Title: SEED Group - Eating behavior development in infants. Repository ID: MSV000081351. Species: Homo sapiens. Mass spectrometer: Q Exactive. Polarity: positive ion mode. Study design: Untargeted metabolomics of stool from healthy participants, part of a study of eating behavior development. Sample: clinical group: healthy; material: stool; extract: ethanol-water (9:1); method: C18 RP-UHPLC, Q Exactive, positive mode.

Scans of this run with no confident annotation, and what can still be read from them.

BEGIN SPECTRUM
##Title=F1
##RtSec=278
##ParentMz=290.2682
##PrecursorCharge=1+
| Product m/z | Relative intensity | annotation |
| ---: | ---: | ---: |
| 57.0703 | 23 | C4H9+ |
| 70.0654 | 44 | C4H8N+ |
| 88.0757 | 122 | C4H10NO+ |
| 102.0913 | 75 | C5H12NO+ (loss of C11H24O2) |
| 153.1274 | 40 | C10H17O+ (loss of C6H19NO2) |
| 228.2322 | 541 | C14H30NO+ (loss of C2H6O2) |
| 229.2353 | 33 |  |
| 272.2577 | 38 | C16H34NO2+ (loss of H2O) |
| 290.2684 | 999 | C16H36NO3+ (precursor) |
END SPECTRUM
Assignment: [M+H]+ of C16H35NO3; probably 2-[decyl-[2-(2-hydroxyethoxy)ethyl]amino]ethanol, CCCCCCCCCCN(CCO)CCOCCO or a near isomer. (p = 0.73).
Chance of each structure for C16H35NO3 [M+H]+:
  73% 2-[decyl-[2-(2-hydroxyethoxy)ethyl]amino]ethanol, CCCCCCCCCCN(CCO)CCOCCO
  27% not listed

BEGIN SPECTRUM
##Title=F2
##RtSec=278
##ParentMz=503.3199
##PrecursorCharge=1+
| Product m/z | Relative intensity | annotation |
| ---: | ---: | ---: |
| 59.0495 | 12 | C3H7O+ |
| 67.0545 | 23 | C5H7+ |
| 73.0285 | 39 | C3H5O2+ |
| 79.0541 | 13 | C6H7+ |
| 81.0699 | 27 | C6H9+ |
| 87.0440 | 70 | C4H7O2+ |
| 89.0597 | 245 |  |
| 91.0540 | 12 | C7H7+ |
| 93.0700 | 14 | C7H9+ |
| 95.0855 | 25 | C7H11+ |
| 105.0698 | 12 | C8H9+ |
| 109.1013 | 22 | C8H13+ |
| 119.0854 | 23 | C9H11+ |
| 131.0850 | 11 | C10H11+ |
| 133.0857 | 111 |  |
| 171.1381 | 13 | C10H19O2+ |
| 177.1121 | 28 |  |
| 199.1328 | 31 | C11H19O3+ |
| 373.1430 | 37 |  |
| 415.1458 | 11 |  |
| 503.3192 | 999 | C27H43N4O5+ (precursor) |
END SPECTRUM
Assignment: Tentative composition C27H43N4O5+. This spectrum alone may not be enough to confirm it. (p = 0.59)

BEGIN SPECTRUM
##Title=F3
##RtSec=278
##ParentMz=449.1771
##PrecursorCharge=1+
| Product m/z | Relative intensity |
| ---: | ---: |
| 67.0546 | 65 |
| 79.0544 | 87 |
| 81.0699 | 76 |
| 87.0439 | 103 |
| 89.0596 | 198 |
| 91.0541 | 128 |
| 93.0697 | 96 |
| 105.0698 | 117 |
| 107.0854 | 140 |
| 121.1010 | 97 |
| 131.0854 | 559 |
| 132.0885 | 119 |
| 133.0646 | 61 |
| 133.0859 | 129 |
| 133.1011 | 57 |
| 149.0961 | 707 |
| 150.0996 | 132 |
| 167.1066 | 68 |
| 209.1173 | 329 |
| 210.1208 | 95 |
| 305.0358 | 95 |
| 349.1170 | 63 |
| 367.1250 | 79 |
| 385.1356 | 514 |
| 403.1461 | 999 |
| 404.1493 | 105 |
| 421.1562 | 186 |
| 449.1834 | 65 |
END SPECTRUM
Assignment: Fragments with one fitting formula: 131.0854 C10H11+, 121.1010 C9H13+, 107.0854 C8H11+, 105.0698 C8H9+, 93.0697 C7H9+, 91.0541 C7H7+, 89.0596 C4H9O2+, 87.0439 C4H7O2+, 81.0699 C6H9+, 79.0544 C6H7+, 67.0546 C5H7+. Candidate ion formulas, none certain: C18H29N2O11+ (score 0.17, explains 96%).

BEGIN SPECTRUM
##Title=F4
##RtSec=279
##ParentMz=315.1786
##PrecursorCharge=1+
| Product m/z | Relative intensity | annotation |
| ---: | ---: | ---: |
| 55.0546 | 20 | C4H7+ |
| 67.0545 | 55 | C5H7+ |
| 69.0702 | 26 | C5H9+ |
| 79.0543 | 62 | C6H7+ |
| 81.0700 | 204 | C6H9+ |
| 84.9597 | 81 |  |
| 85.0284 | 23 | C4H5O2+ |
| 85.0648 | 26 | C5H9O+ |
| 93.0699 | 238 | C7H9+ |
| 95.0855 | 203 | C7H11+ |
| 107.0853 | 69 | C8H11+ |
| 109.1011 | 26 | C8H13+ |
| 116.9859 | 21 |  |
| 121.1011 | 22 | C9H13+ (loss of C7H14O6) |
| 133.1010 | 57 |  |
| 135.1165 | 259 | C10H15+ (loss of C6H12O6) |
| 149.0598 | 147 | C9H9O2+ (loss of C7H18O4) |
| 149.1324 | 129 | C11H17+ (loss of C5H10O6) |
| 159.1167 | 127 | C12H15+ (loss of C4H12O6) |
| 177.1275 | 242 | C12H17O+ (loss of C4H10O5) |
| 183.0624 | 63 |  |
| 195.1378 | 266 | C12H19O2+ (loss of C4H8O4) |
| 232.9275 | 119 |  |
| 250.9391 | 64 |  |
| 260.0663 | 20 |  |
| 269.0701 | 22 |  |
| 297.1665 | 445 |  |
| 315.1779 | 999 | C16H27O6+ (precursor) |
END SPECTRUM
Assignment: Ion C16H27O6+, likely [M+H]+ of C16H26O6; structure open. (p = 0.93)

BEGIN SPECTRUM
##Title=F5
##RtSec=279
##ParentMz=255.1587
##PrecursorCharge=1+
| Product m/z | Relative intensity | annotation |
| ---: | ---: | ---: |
| 57.0703 | 85 | C4H9+ (loss of C10H14O4) |
| 84.9597 | 145 |  |
| 95.0854 | 59 | C7H11+ (loss of C7H12O4) |
| 109.1012 | 168 | C8H13+ (loss of C6H10O4) |
| 125.0960 | 44 | C8H13O+ (loss of C6H10O3) |
| 135.0805 | 44 | C9H11O+ (loss of C5H12O3) |
| 137.0961 | 62 | C9H13O+ (loss of C5H10O3) |
| 139.0753 | 128 | C8H11O2+ (loss of C6H12O2) |
| 149.1325 | 128 | C11H17+ (loss of C3H6O4) |
| 151.1482 | 114 | C11H19+ (loss of C3H4O4) |
| 158.9278 | 90 |  |
| 167.1430 | 87 | C11H19O+ (loss of C3H4O3) |
| 176.9383 | 125 |  |
| 191.1431 | 42 | C13H19O+ (loss of CH2O2 + H2O) |
| 195.1379 | 999 | C12H19O2+ (loss of C2H4O2) |
| 196.1413 | 69 |  |
| 204.9332 | 130 |  |
| 214.9173 | 46 |  |
| 222.9438 | 53 |  |
| 232.9280 | 290 |  |
| 250.9386 | 167 |  |
| 255.1586 | 76 | C14H23O4+ (precursor) |
END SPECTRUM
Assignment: Ion C14H23O4+, likely [M+H]+ of C14H22O4; structure open. (p = 0.88)

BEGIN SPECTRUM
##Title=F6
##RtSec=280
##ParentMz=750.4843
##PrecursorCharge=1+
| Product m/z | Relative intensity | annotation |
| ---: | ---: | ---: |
| 87.0440 | 56 | C4H7O2+ |
| 89.0597 | 277 | C4H9O2+ |
| 133.0859 | 144 |  |
| 143.1067 | 999 | C8H15O2+ |
| 177.1119 | 43 | C8H17O4+ |
END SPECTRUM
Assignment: Ion C34H72NO16+, likely [M+NH4]+ of C34H68O16; structure open. (p = 0.89).
Chance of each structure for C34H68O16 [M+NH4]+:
  20% CCCCCC(=O)OCCOCCOCCOCCOCCOCCOCCOCCOCCOCCOCCOCCOCCOCCO (in silico)
  80% not listed

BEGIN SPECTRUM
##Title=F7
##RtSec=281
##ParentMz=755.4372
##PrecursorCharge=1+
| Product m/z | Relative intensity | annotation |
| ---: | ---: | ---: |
| 55.0547 | 62 | C4H7+ |
| 67.0545 | 60 | C5H7+ |
| 73.0287 | 51 | C3H5O2+ |
| 73.0650 | 48 | C4H9O+ |
| 79.0544 | 268 | C6H7+ |
| 81.0336 | 281 | C5H5O+ |
| 81.0700 | 174 | C6H9+ |
| 83.0492 | 159 | C5H7O+ |
| 87.0439 | 344 | C4H7O2+ |
| 89.0597 | 999 | C4H9O2+ |
| 91.0543 | 158 | C7H7+ |
| 93.0699 | 173 | C7H9+ |
| 95.0492 | 147 | C6H7O+ |
| 95.0856 | 195 | C7H11+ |
| 102.0674 | 67 |  |
| 105.0701 | 155 | C8H9+ |
| 107.0490 | 59 | C7H7O+ |
| 117.0699 | 68 | C9H9+ |
| 119.0847 | 59 | C9H11+ |
| 131.0858 | 164 | C10H11+ |
| 133.0857 | 532 |  |
| 133.1008 | 68 |  |
| 143.0859 | 73 | C11H11+ |
| 159.1168 | 53 | C12H15+ |
| 171.1378 | 154 | C10H19O2+ |
| 177.1122 | 149 | C8H17O4+ |
| 447.3449 | 84 |  |
| 755.4396 | 239 | C34H68NaO16+ (precursor) |
END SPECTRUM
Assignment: Ion C34H68NaO16+, likely [M+Na]+ of C34H68O16; structure open. Another ion of the same compound would help confirm this. (p = 0.81)

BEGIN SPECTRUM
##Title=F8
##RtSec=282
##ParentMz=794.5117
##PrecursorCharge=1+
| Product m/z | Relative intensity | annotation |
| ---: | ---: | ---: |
| 67.0545 | 45 | C5H7+ |
| 71.0857 | 41 | C5H11+ |
| 79.0544 | 100 | C6H7+ |
| 81.0336 | 132 | C5H5O+ |
| 81.0699 | 41 | C6H9+ |
| 83.0494 | 73 | C5H7O+ |
| 87.0441 | 92 | C4H7O2+ |
| 89.0597 | 374 | C4H9O2+ |
| 91.0542 | 47 | C7H7+ |
| 93.0698 | 59 | C7H9+ |
| 95.0489 | 59 | C6H7O+ |
| 105.0698 | 63 | C8H9+ |
| 131.0856 | 55 | C10H11+ |
| 133.0859 | 216 |  |
| 143.1066 | 999 | C8H15O2+ |
| 177.1121 | 48 | C8H17O4+ |
END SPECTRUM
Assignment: Tentative composition C36H76NO17+. (p = 0.60).
Chance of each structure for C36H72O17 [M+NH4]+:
  13% CCCCCC(=O)OCCOCCOCCOCCOCCOCCOCCOCCOCCOCCOCCOCCOCCOCCOCCO (in silico)
  87% not listed

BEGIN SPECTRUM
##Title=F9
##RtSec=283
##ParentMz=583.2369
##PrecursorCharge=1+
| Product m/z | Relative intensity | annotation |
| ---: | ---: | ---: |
| 67.0545 | 107 | C5H7+ |
| 73.0286 | 251 | C3H5O2+ |
| 79.0544 | 150 | C6H7+ |
| 81.0700 | 161 | C6H9+ |
| 87.0440 | 243 | C4H7O2+ |
| 89.0597 | 828 | C4H9O2+ |
| 91.0542 | 164 | C7H7+ |
| 93.0697 | 147 | C7H9+ |
| 95.0491 | 447 | C6H7O+ |
| 102.0675 | 110 |  |
| 105.0696 | 146 | C8H9+ |
| 117.0698 | 296 | C9H9+ |
| 119.0852 | 110 | C9H11+ |
| 131.0854 | 189 | C10H11+ |
| 133.0858 | 377 |  |
| 143.0855 | 999 | C11H11+ |
| 155.0855 | 161 | C12H11+ |
| 157.1015 | 106 | C12H13+ |
| 159.1169 | 258 | C12H15+ |
| 177.1122 | 135 | C8H17O4+ |
| 183.1169 | 196 | C14H15+ |
| 201.1274 | 461 | C14H17O+ |
| 283.1299 | 109 | C16H20NaO3+ |
| 343.1527 | 215 | C18H24NaO5+ |
| 403.1720 | 280 | C20H28NaO7+ (loss of C6H12O6) |
| 463.1939 | 356 |  |
| 523.2137 | 481 | C24H36NaO11+ (loss of C2H4O2) |
| 583.2332 | 604 | C26H40NaO13+ (precursor) |
END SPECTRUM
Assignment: Tentative composition C26H40NaO13+. (p = 0.74)

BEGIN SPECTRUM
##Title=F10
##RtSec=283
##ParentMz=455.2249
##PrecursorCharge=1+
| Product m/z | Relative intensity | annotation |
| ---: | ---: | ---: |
| 57.0703 | 77 | C4H9+ |
| 67.0546 | 124 | C5H7+ |
| 71.0494 | 185 | C4H7O+ |
| 79.0543 | 65 | C6H7+ |
| 81.0700 | 116 | C6H9+ |
| 85.0648 | 743 | C5H9O+ |
| 89.0598 | 65 | C4H9O2+ |
| 91.0542 | 161 | C7H7+ |
| 93.0698 | 133 | C7H9+ |
| 95.0854 | 209 | C7H11+ |
| 97.0647 | 59 | C6H9O+ |
| 105.0698 | 136 | C8H9+ |
| 107.0855 | 104 | C8H11+ |
| 109.1011 | 117 | C8H13+ |
| 119.0855 | 211 | C9H11+ |
| 133.1011 | 274 |  |
| 147.1167 | 85 | C11H15+ |
| 149.1322 | 61 | C11H17+ |
| 171.1379 | 130 | C10H19O2+ |
| 175.1479 | 170 | C13H19+ |
| 193.1585 | 92 | C13H21O+ |
| 215.1409 | 67 | C13H20NaO+ |
| 275.1612 | 142 | C15H24NaO3+ (loss of C6H12O6) |
| 335.1823 | 246 | C17H28NaO5+ (loss of C4H8O4) |
| 387.1149 | 102 |  |
| 395.2049 | 615 | C19H32NaO7+ (loss of C2H4O2) |
| 396.2065 | 67 |  |
| 455.2230 | 999 | C21H36NaO9+ (precursor) |
END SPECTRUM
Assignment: Ion C21H36NaO9+, likely [M+Na]+ of C21H36O9; structure open. (p = 0.78)

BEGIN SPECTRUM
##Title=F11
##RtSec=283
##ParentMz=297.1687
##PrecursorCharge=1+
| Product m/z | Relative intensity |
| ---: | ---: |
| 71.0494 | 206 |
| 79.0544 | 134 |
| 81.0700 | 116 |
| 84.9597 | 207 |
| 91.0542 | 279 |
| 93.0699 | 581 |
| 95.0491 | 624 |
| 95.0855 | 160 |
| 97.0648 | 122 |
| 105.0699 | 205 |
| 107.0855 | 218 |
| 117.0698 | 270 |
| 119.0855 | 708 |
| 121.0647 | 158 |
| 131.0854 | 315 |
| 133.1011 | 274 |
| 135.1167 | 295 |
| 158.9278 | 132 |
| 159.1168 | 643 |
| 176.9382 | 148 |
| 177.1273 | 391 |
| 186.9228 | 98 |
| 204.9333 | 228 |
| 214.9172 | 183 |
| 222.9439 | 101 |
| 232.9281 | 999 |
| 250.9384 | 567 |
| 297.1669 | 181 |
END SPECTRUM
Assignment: Precursor loses C6H10O5 to 135.1167. Fragments with one fitting formula: 159.1168 C12H15+, 135.1167 C10H15+, 131.0854 C10H11+, 119.0855 C9H11+, 117.0698 C9H9+, 107.0855 C8H11+, 105.0699 C8H9+, 95.0855 C7H11+, 93.0699 C7H9+, 91.0542 C7H7+, 81.0700 C6H9+, 79.0544 C6H7+.

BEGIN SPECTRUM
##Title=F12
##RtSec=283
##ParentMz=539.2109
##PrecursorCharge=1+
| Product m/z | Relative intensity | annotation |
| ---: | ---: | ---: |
| 67.0545 | 165 | C5H7+ |
| 73.0286 | 236 | C3H5O2+ |
| 79.0543 | 152 | C6H7+ |
| 81.0699 | 118 | C6H9+ |
| 87.0441 | 371 | C4H7O2+ |
| 89.0597 | 999 | C4H9O2+ |
| 91.0541 | 97 | C7H7+ |
| 93.0699 | 152 | C7H9+ |
| 95.0854 | 98 | C7H11+ |
| 105.0697 | 149 | C8H9+ |
| 107.0856 | 99 | C8H11+ |
| 109.1011 | 91 | C8H13+ |
| 117.0697 | 157 | C9H9+ |
| 119.0857 | 126 | C9H11+ |
| 133.0858 | 535 |  |
| 143.0857 | 120 | C11H11+ |
| 157.1012 | 350 | C12H13+ |
| 171.1166 | 117 | C13H15+ |
| 177.1125 | 136 | C8H17O4+ |
| 181.1012 | 99 | C14H13+ |
| 199.1113 | 97 | C14H15O+ |
| 199.1308 | 90 | C9H20NaO3+ |
| 217.1221 | 211 | C14H17O2+ |
| 299.1253 | 138 | C16H20NaO4+ |
| 419.1660 | 140 | C20H28NaO8+ (loss of C4H8O4) |
| 447.3477 | 94 |  |
| 479.1895 | 309 | C22H32NaO10+ (loss of C2H4O2) |
| 539.2092 | 789 | C24H36NaO12+ (precursor) |
END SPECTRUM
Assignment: Tentative composition C24H36NaO12+. (p = 0.61)

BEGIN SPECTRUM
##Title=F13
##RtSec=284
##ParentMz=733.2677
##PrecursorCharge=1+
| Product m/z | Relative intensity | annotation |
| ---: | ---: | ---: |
| 67.0546 | 71 | C5H7+ |
| 73.0287 | 230 | C3H5O2+ |
| 73.0650 | 73 | C4H9O+ |
| 79.0544 | 84 | C6H7+ |
| 80.0546 | 78 |  |
| 81.0335 | 92 | C5H5O+ |
| 81.0699 | 83 | C6H9+ |
| 83.0491 | 41 | C5H7O+ |
| 87.0441 | 325 | C4H7O2+ |
| 89.0598 | 999 | C4H9O2+ |
| 91.0539 | 41 | C7H7+ |
| 95.0856 | 63 | C7H11+ |
| 102.0673 | 97 |  |
| 119.0857 | 42 | C9H11+ |
| 133.0859 | 480 |  |
| 177.1122 | 152 | C8H17O4+ |
| 213.1483 | 259 | C12H21O3+ |
| 447.3457 | 70 |  |
END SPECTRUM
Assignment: Ion C34H46NaO16+, likely [M+Na]+ of C34H46O16; structure open. Another ion of the same compound would help confirm this. (p = 0.72)

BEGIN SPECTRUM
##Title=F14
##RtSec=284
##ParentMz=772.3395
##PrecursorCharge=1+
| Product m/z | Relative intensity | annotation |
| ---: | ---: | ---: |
| 79.0543 | 82 | C6H7+ |
| 81.0337 | 73 | C5H5O+ |
| 81.0699 | 44 | C6H9+ |
| 83.0492 | 60 | C5H7O+ |
| 87.0439 | 100 | C4H7O2+ |
| 89.0597 | 730 | C4H9O2+ |
| 91.0542 | 56 | C7H7+ |
| 95.0856 | 42 | C7H11+ |
| 119.0854 | 43 | C9H11+ |
| 133.0859 | 473 |  |
| 149.0234 | 65 | C8H5O3+ |
| 177.1119 | 107 | C8H17O4+ |
| 193.0494 | 300 | C10H9O4+ |
| 237.0759 | 126 | C12H13O5+ |
| 281.1011 | 43 | C14H17O6+ |
| 341.0667 | 61 | C18H13O7+ |
| 385.0917 | 999 | C20H17O8+ |
| 386.0953 | 120 |  |
| 429.1176 | 503 |  |
| 473.1452 | 102 |  |
END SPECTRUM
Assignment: Tentative composition C36H54NO17+. (p = 0.59).
Chance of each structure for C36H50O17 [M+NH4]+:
  10% O=C(OCCOCCOCCOCCO)c1ccc(C(=O)OCCOCCOC(=O)c2ccc(C(=O)OCCOCCOCCOCCO)cc2)cc1 (in silico)
  90% not listed

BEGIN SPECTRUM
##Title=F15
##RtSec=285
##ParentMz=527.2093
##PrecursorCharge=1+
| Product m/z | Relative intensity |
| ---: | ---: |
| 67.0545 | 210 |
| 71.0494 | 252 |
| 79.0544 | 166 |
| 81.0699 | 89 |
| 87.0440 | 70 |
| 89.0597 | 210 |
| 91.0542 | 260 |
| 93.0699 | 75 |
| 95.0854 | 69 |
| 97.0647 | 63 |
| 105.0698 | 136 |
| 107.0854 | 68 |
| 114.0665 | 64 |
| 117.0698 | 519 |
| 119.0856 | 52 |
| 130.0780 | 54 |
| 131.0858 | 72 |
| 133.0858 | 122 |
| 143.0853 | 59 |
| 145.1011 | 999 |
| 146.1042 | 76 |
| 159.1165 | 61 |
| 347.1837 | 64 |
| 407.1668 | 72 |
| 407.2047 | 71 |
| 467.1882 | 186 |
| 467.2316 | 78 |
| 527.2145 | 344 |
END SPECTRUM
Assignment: Precursor loses C2H4O2 to 467.1882. Fragments with one fitting formula: 159.1165 C12H15+, 145.1011 C11H13+, 143.0853 C11H11+, 131.0858 C10H11+, 119.0856 C9H11+, 117.0698 C9H9+, 107.0854 C8H11+, 105.0698 C8H9+, 95.0854 C7H11+, 93.0699 C7H9+, 91.0542 C7H7+, 89.0597 C4H9O2+, 87.0440 C4H7O2+, 81.0699 C6H9+, 79.0544 C6H7+, 67.0545 C5H7+. Candidate ion formulas, none certain: C20H35N2O14+ (score 0.20, explains 96%); C29H35O7S+ (score 0.19, explains 93%).

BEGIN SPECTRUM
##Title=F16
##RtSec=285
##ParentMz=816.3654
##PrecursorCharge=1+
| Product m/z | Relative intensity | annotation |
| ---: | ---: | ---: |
| 79.0544 | 69 | C6H7+ |
| 81.0335 | 76 | C5H5O+ |
| 83.0493 | 45 | C5H7O+ |
| 87.0441 | 71 | C4H7O2+ |
| 89.0597 | 999 | C4H9O2+ |
| 95.0490 | 45 | C6H7O+ |
| 105.0701 | 42 | C8H9+ |
| 133.0858 | 559 |  |
| 149.0230 | 97 | C8H5O3+ |
| 177.1118 | 121 | C8H17O4+ |
| 193.0495 | 370 | C10H9O4+ |
| 237.0756 | 222 | C12H13O5+ |
| 281.1000 | 67 |  |
| 341.0655 | 92 | C18H13O7+ |
| 359.0758 | 45 | C18H15O8+ |
| 385.0918 | 947 | C20H17O8+ |
| 386.0950 | 90 |  |
| 429.1178 | 820 | C22H21O9+ |
| 430.1215 | 91 |  |
| 473.1438 | 170 |  |
END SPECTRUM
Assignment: Ion C38H58NO18+, likely [M+NH4]+ of C38H54O18; structure open. (p = 0.78)

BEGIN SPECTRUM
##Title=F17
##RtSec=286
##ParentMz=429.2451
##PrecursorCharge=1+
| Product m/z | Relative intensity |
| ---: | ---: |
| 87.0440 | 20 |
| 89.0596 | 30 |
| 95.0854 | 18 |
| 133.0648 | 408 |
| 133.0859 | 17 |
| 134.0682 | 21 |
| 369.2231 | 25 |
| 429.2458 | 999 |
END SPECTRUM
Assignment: Fragments with one fitting formula: 89.0596 C4H9O2+. Candidate ion formulas, none certain: C17H37N2O10+ (score 0.11, explains 90%).

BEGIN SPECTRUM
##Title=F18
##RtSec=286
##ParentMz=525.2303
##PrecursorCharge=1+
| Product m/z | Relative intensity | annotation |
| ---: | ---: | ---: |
| 67.0546 | 72 | C5H7+ |
| 79.0544 | 83 | C6H7+ |
| 81.0701 | 63 | C6H9+ |
| 87.0441 | 65 | C4H7O2+ |
| 89.0597 | 222 | C4H9O2+ |
| 91.0541 | 157 | C7H7+ |
| 93.0699 | 107 | C7H9+ |
| 95.0854 | 70 | C7H11+ |
| 105.0698 | 140 | C8H9+ |
| 107.0854 | 69 | C8H11+ |
| 117.0698 | 210 | C9H9+ |
| 119.0855 | 90 | C9H11+ |
| 129.0699 | 119 | C10H9+ |
| 131.0854 | 70 | C10H11+ |
| 133.0859 | 84 |  |
| 133.1009 | 78 |  |
| 143.0855 | 222 | C11H11+ |
| 145.1011 | 919 | C11H13+ |
| 157.1008 | 86 | C12H13+ |
| 159.1168 | 65 | C12H15+ |
| 161.1330 | 96 | C12H17+ |
| 185.1324 | 310 | C14H17+ |
| 203.1428 | 168 | C14H19O+ |
| 285.1455 | 127 | C16H22NaO3+ |
| 345.1682 | 207 | C18H26NaO5+ (loss of C6H12O6) |
| 405.1879 | 397 | C20H30NaO7+ (loss of C4H8O4) |
| 465.2090 | 655 | C22H34NaO9+ (loss of C2H4O2) |
| 525.2286 | 999 | C24H38NaO11+ (precursor) |
END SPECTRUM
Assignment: Ion C24H38NaO11+, likely [M+Na]+ of C24H38O11; structure open. (p = 0.78)

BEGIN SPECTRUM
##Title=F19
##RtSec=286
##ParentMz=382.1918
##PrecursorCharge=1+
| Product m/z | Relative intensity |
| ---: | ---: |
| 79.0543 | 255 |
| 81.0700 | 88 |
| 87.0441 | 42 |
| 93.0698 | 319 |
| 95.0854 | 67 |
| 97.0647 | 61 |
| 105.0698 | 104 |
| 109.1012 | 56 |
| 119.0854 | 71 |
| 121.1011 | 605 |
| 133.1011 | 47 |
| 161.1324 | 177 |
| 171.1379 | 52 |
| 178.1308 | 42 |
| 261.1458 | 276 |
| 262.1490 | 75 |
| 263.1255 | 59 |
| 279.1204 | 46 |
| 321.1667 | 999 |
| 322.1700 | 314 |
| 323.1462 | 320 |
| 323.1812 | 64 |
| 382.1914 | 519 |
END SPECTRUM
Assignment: Ion C18H30NaO7+, likely [M+Na]+ of C18H30O7; structure open. The selected precursor is its M+1 isotope peak. (p = 0.90)
